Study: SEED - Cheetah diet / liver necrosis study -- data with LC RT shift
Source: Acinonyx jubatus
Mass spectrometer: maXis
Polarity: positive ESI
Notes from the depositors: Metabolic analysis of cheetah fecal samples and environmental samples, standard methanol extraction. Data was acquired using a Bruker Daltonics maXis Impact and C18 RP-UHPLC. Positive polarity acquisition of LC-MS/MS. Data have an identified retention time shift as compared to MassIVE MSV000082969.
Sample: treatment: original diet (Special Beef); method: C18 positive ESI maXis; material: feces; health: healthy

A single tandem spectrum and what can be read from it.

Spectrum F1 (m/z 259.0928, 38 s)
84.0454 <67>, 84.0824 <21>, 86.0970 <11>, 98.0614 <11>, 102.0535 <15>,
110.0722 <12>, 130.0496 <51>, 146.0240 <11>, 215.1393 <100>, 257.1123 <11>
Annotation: The ion at 130.0496 would be the monomer if this is a proton-bound dimer. Mass differences fit C5H7NO3 to 130.0496. Small ions: 130.0496 C5H8NO3+, 86.0970 C5H12N+.
